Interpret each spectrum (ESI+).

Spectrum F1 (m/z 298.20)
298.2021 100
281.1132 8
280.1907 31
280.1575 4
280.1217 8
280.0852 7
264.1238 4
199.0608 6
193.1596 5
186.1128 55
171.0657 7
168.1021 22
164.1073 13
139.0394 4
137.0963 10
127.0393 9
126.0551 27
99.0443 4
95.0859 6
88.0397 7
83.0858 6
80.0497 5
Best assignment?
Fragments with one fitting formula: 171.0657 C8H11O4+, 164.1073 C10H14NO+, 139.0394 C7H7O3+, 137.0963 C9H13O+, 127.0393 C6H7O3+, 126.0551 C6H8NO2+, 99.0443 C5H7O2+, 95.0859 C7H11+, 88.0397 C3H6NO2+, 83.0858 C6H11+, 80.0497 C5H6N+. Retention time: 2.1 min.

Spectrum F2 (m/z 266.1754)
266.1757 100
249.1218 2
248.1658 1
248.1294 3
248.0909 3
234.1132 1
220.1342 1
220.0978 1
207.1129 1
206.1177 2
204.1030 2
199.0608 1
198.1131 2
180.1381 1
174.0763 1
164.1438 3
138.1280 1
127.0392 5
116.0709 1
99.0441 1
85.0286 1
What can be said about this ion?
Fragments with one fitting formula: 164.1438 C11H18N+, 138.1280 C9H16N+, 127.0392 C6H7O3+, 116.0709 C5H10NO2+, 99.0441 C5H7O2+, 85.0286 C4H5O2+. Retention time: 2.2 min.

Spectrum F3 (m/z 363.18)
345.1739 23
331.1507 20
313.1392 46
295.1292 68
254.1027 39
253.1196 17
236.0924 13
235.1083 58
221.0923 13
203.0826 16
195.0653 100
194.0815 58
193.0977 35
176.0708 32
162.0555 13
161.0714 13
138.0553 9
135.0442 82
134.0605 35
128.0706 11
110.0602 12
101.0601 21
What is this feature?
Fragments with one fitting formula: 138.0553 C7H8NO2+, 128.0706 C6H10NO2+, 110.0602 C6H8NO+, 101.0601 C5H9O2+. Retention time: 2.2 min.

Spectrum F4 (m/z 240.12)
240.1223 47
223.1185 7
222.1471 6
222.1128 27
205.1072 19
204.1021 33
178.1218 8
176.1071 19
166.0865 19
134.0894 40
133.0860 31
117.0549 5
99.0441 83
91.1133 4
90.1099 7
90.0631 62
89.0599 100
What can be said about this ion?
Fragments with one fitting formula: 133.0860 C6H13O3+, 99.0441 C5H7O2+, 89.0599 C4H9O2+. Retention time: 2.4 min.

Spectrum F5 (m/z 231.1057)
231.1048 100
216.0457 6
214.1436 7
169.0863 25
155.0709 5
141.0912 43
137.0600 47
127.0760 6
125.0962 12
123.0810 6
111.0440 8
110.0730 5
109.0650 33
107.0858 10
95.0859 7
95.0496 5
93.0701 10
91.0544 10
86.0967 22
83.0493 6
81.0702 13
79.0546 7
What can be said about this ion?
Fragments with one fitting formula: 169.0863 C9H13O3+, 155.0709 C8H11O3+, 141.0912 C8H13O2+, 127.0760 C7H11O2+, 125.0962 C8H13O+, 123.0810 C8H11O+, 111.0440 C6H7O2+, 109.0650 C7H9O+, 107.0858 C8H11+, 95.0859 C7H11+, 95.0496 C6H7O+, 93.0701 C7H9+, 83.0493 C5H7O+, 81.0702 C6H9+, 79.0546 C6H7+. Retention time: 2.1 min.

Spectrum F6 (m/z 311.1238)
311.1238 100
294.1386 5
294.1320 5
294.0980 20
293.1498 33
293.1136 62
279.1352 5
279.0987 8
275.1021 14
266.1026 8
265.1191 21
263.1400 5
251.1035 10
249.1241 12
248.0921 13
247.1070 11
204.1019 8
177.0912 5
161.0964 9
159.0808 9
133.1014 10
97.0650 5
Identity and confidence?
Fragments with one fitting formula: 133.1014 C10H13+, 97.0650 C6H9O+. Retention time: 2.1 min.

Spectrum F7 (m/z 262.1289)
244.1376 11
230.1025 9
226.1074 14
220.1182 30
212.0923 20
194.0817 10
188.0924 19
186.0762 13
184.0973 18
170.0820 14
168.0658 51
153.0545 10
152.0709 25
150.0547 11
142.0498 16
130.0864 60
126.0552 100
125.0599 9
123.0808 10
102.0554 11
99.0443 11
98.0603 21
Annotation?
Fragments with one fitting formula: 170.0820 C8H12NO3+, 142.0498 C6H8NO3+, 130.0864 C6H12NO2+, 126.0552 C6H8NO2+, 125.0599 C7H9O2+, 123.0808 C8H11O+, 102.0554 C4H8NO2+, 99.0443 C5H7O2+, 98.0603 C5H8NO+. Retention time: 2.1 min.

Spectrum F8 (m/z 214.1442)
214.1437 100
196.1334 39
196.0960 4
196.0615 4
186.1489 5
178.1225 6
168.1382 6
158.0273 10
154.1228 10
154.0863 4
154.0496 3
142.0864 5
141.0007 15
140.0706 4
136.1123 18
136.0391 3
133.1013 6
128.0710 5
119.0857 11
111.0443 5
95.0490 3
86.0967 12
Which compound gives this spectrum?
Fragments with one fitting formula: 168.1382 C10H18NO+, 154.1228 C9H16NO+, 154.0863 C8H12NO2+, 142.0864 C7H12NO2+, 140.0706 C7H10NO2+, 136.1123 C9H14N+, 128.0710 C6H10NO2+, 111.0443 C6H7O2+, 95.0490 C6H7O+, 86.0967 C5H12N+. Retention time: 2.3 min.

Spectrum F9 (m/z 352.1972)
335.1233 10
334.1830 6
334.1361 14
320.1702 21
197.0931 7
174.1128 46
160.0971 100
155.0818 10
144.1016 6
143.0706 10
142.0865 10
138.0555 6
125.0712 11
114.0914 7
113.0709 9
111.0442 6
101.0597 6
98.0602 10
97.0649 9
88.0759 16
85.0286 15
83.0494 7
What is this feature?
Fragments with one fitting formula: 174.1128 C8H16NO3+, 160.0971 C7H14NO3+, 155.0818 C7H11N2O2+, 144.1016 C7H14NO2+, 143.0706 C7H11O3+, 142.0865 C7H12NO2+, 138.0555 C7H8NO2+, 125.0712 C6H9N2O+, 114.0914 C6H12NO+, 113.0709 C5H9N2O+, 111.0442 C6H7O2+, 101.0597 C5H9O2+, 98.0602 C5H8NO+, 97.0649 C6H9O+, 88.0759 C4H10NO+, 85.0286 C4H5O2+, 83.0494 C5H7O+. Retention time: 2.4 min.

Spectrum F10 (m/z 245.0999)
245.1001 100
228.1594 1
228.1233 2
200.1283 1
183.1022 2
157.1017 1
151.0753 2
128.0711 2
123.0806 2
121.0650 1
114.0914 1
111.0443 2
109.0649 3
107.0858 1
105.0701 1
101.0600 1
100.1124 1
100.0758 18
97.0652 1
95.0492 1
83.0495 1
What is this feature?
Fragments with one fitting formula: 157.1017 C12H13+, 128.0711 C6H10NO2+, 121.0650 C8H9O+, 114.0914 C6H12NO+, 109.0649 C7H9O+, 107.0858 C8H11+, 105.0701 C8H9+, 101.0600 C5H9O2+, 100.0758 C5H10NO+, 95.0492 C6H7O+, 83.0495 C5H7O+. Retention time: 2.3 min.

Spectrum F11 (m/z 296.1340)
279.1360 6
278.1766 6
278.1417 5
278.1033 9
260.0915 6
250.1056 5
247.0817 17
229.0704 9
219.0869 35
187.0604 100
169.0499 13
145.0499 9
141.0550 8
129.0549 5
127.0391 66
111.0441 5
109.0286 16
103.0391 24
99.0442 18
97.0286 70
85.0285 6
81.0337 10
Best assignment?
Fragments with one fitting formula: 145.0499 C6H9O4+, 129.0549 C6H9O3+, 103.0391 C4H7O3+, 99.0442 C5H7O2+, 85.0285 C4H5O2+, 81.0337 C5H5O+. Retention time: 2.3 min.

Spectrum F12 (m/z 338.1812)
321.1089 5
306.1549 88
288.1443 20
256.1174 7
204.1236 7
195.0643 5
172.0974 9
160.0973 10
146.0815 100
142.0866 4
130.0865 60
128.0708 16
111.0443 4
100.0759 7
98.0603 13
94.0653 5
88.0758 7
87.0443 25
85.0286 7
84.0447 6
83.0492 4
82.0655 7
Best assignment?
Fragments with one fitting formula: 172.0974 C8H14NO3+, 160.0973 C7H14NO3+, 146.0815 C6H12NO3+, 130.0865 C6H12NO2+, 128.0708 C6H10NO2+, 100.0759 C5H10NO+, 98.0603 C5H8NO+, 88.0758 C4H10NO+, 87.0443 C4H7O2+, 85.0286 C4H5O2+, 84.0447 C4H6NO+, 82.0655 C5H8N+. Retention time: 2.1 min.

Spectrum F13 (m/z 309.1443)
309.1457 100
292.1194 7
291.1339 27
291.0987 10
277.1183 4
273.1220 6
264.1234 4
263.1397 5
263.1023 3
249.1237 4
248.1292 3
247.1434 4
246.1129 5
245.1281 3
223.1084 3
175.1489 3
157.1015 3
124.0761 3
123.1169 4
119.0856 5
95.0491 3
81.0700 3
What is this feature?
Fragments with one fitting formula: 157.1015 C12H13+, 124.0761 C7H10NO+, 123.1169 C9H15+, 119.0856 C9H11+, 95.0491 C6H7O+, 81.0700 C6H9+. Retention time: 2.4 min.

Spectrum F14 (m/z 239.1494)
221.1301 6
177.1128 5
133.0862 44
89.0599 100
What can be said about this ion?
Fragments with one fitting formula: 133.0862 C6H13O3+, 89.0599 C4H9O2+. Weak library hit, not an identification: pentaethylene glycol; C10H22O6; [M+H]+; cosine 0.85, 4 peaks. Retention time: 2.3 min.

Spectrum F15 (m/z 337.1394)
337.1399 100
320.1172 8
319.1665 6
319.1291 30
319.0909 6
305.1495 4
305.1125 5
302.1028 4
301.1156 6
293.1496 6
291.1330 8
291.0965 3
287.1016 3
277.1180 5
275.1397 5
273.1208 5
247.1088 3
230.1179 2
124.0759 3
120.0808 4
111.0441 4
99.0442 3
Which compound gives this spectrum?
Fragments with one fitting formula: 124.0759 C7H10NO+, 120.0808 C8H10N+, 111.0441 C6H7O2+, 99.0442 C5H7O2+. Retention time: 2.4 min.

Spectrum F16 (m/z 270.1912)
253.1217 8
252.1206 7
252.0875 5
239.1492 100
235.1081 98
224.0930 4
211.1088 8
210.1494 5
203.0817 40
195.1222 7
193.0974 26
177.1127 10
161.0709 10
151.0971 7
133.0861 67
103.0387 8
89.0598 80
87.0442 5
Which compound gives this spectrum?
Fragments with one fitting formula: 151.0971 C6H15O4+. Retention time: 2.4 min.

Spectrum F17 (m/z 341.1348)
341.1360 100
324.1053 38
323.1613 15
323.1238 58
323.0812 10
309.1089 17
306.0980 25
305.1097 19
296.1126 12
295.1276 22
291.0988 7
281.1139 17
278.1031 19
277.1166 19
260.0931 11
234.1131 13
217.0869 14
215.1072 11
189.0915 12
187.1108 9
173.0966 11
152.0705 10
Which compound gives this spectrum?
Fragments with one fitting formula: 152.0705 C8H10NO2+. Retention time: 2.4 min.

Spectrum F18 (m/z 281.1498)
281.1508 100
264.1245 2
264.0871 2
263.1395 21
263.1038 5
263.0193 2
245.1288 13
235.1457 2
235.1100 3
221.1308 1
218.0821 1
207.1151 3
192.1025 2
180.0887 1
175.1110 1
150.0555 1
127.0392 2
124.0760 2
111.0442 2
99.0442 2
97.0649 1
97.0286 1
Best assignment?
Fragments with one fitting formula: 127.0392 C6H7O3+, 124.0760 C7H10NO+, 111.0442 C6H7O2+, 99.0442 C5H7O2+, 97.0286 C5H5O2+. Retention time: 2.2 min.

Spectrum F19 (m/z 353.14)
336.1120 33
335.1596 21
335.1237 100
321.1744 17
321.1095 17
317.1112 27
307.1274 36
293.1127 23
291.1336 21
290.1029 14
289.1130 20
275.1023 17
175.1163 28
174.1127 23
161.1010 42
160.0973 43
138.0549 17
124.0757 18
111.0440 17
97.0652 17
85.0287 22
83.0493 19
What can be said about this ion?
Fragments with one fitting formula: 160.0973 C7H14NO3+, 138.0549 C7H8NO2+, 124.0757 C7H10NO+, 111.0440 C6H7O2+, 97.0652 C6H9O+, 85.0287 C4H5O2+, 83.0493 C5H7O+. Retention time: 2.4 min.

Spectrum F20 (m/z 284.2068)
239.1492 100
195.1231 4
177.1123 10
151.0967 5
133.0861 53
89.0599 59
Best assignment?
Unknown. Retention time: 2.4 min.

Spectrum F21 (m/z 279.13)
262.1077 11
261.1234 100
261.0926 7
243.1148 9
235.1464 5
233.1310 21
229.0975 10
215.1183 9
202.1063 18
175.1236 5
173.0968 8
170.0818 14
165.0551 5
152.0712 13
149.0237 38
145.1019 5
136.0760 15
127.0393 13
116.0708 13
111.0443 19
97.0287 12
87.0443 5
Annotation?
Fragments with one fitting formula: 136.0760 C8H10NO+, 127.0393 C6H7O3+, 116.0708 C5H10NO2+, 111.0443 C6H7O2+, 97.0287 C5H5O2+. Retention time: 2.1 min.

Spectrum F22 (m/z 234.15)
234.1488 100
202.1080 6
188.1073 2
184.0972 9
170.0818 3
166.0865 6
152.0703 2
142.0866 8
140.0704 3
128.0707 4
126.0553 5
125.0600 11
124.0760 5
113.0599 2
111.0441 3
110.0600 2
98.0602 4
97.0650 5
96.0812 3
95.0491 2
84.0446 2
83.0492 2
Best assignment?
Fragments with one fitting formula: 142.0866 C7H12NO2+, 140.0704 C7H10NO2+, 128.0707 C6H10NO2+, 126.0553 C6H8NO2+, 125.0600 C7H9O2+, 124.0760 C7H10NO+, 113.0599 C6H9O2+, 111.0441 C6H7O2+, 110.0600 C6H8NO+, 98.0602 C5H8NO+, 97.0650 C6H9O+, 96.0812 C6H10N+, 95.0491 C6H7O+, 84.0446 C4H6NO+, 83.0492 C5H7O+. Retention time: 2.1 min.

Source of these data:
Source given for the study: environmental samples
MS platform: Q Exactive
Extract: solid-phase extraction (PPL)
Setting: coral reef, Moorea
Material: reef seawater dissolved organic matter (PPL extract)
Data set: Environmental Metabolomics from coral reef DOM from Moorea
